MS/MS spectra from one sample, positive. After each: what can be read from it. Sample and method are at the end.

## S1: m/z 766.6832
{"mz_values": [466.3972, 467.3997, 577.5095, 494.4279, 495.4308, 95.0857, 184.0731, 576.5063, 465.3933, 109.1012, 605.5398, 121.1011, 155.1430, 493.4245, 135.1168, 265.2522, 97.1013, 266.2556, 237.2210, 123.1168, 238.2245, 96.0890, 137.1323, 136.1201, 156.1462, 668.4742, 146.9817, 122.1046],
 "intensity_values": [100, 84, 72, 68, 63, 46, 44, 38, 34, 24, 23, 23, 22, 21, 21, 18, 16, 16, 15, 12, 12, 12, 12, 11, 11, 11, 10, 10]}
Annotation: Low-mass fragments fit 155.1430 C10H19O+, 137.1323 C10H17+, 135.1168 C10H15+, 123.1168 C9H15+, 121.1011 C9H13+, 109.1012 C8H13+, 97.1013 C7H13+, 95.0857 C7H11+. No formula scored well. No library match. It comes off at 66.7 min.

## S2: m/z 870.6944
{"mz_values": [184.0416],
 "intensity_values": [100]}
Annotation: Tentative composition C50H97NO8P+. Much of the strong signal is not assigned to this ion. It comes off at 66.5 min.

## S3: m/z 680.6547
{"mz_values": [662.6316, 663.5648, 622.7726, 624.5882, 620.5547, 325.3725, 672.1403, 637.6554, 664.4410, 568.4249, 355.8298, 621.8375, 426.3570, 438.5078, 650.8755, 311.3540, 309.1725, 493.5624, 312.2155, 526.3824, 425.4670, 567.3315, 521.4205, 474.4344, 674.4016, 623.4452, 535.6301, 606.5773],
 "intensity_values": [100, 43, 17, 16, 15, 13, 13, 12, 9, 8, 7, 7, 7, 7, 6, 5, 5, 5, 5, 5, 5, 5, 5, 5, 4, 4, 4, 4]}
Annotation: Tentative composition C43H86NO4+. This scan alone may not settle the call. Much of the strong signal is not assigned to this ion. It comes off at 66.2 min.

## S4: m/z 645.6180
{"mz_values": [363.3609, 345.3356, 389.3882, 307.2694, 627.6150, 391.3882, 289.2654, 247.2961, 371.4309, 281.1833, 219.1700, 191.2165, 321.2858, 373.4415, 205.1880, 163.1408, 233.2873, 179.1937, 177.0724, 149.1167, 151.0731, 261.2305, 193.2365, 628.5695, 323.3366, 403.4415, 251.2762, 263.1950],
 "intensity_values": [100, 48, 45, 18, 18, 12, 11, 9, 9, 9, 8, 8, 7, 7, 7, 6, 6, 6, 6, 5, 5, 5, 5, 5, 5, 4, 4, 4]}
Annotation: Tentative composition C43H81O3+. It comes off at 66.1 min.
Peaks:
- 149.1167: C7H17O3+
- 345.3356: C21H45O3+
- 363.3609: C25H47O+

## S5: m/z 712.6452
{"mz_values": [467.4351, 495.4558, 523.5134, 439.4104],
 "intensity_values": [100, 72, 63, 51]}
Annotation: Tentative composition C43H86NO6+. This scan alone may not settle the call. It comes off at 66.5 min.

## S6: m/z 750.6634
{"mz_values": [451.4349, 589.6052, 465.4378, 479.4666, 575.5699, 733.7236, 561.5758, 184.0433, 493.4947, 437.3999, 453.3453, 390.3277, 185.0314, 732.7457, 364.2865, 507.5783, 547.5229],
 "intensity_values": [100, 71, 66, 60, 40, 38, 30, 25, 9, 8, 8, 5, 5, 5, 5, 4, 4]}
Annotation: Tentative composition C46H88NO6+. This scan alone may not settle the call. It comes off at 66.1 min.

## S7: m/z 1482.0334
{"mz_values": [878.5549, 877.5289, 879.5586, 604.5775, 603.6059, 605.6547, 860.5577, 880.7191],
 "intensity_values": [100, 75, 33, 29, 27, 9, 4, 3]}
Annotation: Tentative composition C81H150NaO17P2+. What was isolated is the M+2 isotope of that ion. It comes off at 66.6 min.

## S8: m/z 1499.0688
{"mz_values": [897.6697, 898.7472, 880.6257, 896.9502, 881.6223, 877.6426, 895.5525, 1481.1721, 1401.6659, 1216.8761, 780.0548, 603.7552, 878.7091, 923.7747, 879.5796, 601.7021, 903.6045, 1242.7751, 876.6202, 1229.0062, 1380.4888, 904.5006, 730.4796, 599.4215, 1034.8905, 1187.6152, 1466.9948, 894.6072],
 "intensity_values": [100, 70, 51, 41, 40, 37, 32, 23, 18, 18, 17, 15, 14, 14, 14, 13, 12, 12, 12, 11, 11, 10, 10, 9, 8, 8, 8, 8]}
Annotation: Tentative composition C83H154NO17P2+. Much of the strong signal is not assigned to this ion. It comes off at 66.4 min.

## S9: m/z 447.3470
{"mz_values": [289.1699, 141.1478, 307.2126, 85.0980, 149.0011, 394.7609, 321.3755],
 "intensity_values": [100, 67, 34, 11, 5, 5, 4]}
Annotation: Tentative composition C28H47O4+. This scan alone may not settle the call. Much of the strong signal is not assigned to this ion. It comes off at 66.5 min.

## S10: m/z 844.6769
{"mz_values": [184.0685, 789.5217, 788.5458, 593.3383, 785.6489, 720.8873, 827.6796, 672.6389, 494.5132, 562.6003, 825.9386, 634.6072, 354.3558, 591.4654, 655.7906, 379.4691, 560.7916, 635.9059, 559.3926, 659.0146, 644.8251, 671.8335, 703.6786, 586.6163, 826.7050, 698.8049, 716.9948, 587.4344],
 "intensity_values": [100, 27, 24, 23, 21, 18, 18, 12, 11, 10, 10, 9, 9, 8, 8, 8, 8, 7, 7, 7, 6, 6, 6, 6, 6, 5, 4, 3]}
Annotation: Tentative composition C48H95NO8P+. It comes off at 66.4 min.

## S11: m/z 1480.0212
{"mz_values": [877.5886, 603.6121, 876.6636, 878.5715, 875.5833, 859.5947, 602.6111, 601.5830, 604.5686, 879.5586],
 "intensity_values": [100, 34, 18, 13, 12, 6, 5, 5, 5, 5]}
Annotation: Tentative composition C81H150NaO17P2+. This scan alone may not settle the call. Much of the strong signal is not assigned to this ion. It comes off at 66.6 min.

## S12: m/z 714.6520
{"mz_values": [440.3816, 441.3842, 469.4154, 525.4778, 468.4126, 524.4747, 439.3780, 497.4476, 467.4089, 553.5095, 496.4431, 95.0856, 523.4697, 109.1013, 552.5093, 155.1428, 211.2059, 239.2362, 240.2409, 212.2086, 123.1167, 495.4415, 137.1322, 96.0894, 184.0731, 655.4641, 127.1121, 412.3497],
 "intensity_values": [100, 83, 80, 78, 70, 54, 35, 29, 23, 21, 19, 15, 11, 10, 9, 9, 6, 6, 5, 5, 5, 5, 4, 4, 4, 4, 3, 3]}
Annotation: Tentative composition C43H86NO6+. What was isolated is the M+2 isotope of that ion. It comes off at 66.6 min.

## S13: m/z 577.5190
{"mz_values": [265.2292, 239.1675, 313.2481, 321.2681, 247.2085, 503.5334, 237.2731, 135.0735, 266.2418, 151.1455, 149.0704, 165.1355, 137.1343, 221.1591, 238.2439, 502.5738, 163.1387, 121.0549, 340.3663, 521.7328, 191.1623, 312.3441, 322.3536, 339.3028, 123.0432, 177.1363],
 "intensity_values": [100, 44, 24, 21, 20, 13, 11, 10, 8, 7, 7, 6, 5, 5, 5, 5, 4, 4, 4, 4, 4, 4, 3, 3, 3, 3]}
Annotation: Composition C37H69O4+; not identified further. This scan alone may not settle the call. It comes off at 66.8 min.

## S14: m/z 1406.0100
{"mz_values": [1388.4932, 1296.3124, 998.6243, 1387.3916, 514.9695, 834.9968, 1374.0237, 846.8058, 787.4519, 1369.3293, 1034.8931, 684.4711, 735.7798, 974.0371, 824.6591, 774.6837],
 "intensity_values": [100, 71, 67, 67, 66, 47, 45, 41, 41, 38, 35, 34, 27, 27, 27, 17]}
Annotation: Tentative composition C77H147O17P2+. This ion alone may not settle the call. It comes off at 66.4 min.

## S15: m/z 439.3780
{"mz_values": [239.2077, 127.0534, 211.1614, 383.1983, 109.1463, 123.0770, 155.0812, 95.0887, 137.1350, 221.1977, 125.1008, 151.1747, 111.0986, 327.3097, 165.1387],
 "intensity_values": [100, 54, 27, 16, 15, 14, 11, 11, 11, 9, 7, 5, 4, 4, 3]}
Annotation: Composition C27H51O4+; not identified further. This scan alone may not settle the call. It comes off at 66.8 min.

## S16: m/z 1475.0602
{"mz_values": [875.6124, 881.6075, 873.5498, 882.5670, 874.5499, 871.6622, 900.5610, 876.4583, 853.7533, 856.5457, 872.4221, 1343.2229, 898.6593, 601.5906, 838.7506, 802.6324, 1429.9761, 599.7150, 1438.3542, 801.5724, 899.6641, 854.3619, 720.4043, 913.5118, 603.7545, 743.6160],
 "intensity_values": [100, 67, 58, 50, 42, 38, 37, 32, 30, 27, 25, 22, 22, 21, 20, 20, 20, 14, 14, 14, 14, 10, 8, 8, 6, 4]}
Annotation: Tentative composition C81H152NO17P2+. What was isolated is the M+2 isotope of that ion. It comes off at 66.1 min.

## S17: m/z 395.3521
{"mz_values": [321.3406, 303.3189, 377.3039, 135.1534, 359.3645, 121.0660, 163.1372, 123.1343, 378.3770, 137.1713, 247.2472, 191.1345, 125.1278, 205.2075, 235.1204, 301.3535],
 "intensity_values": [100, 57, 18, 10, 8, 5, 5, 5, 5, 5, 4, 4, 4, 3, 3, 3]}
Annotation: Composition C25H47O3+; not identified further. This scan alone may not settle the call. It comes off at 66.0 min.

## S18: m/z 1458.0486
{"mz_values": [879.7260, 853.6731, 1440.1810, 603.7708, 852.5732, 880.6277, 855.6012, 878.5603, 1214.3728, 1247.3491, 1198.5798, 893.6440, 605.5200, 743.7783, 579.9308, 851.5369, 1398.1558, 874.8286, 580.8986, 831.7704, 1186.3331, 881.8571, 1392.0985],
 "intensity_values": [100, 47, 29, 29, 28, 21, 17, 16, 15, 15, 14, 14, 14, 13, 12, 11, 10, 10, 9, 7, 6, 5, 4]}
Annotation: Tentative composition C81H151O17P2+. This ion alone may not settle the call. Much of the strong signal is not assigned to this ion. It comes off at 66.6 min.

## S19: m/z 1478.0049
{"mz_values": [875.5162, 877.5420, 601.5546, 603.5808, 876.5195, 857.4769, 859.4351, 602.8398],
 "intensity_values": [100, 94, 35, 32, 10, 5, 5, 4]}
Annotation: Tentative composition C81H148NaO17P2+. This scan alone may not settle the call. Much of the strong signal is not assigned to this ion. It comes off at 66.1 min.

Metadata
Species: Homo sapiens
Acquired on: LTQ Orbitrap Velos
Extract: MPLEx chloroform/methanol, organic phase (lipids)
Material: cultured lung cells, lipid extract
Treatment: mock infection
Strain: Calu-3
Method: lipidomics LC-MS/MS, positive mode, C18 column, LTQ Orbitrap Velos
Time: 12 h
Project: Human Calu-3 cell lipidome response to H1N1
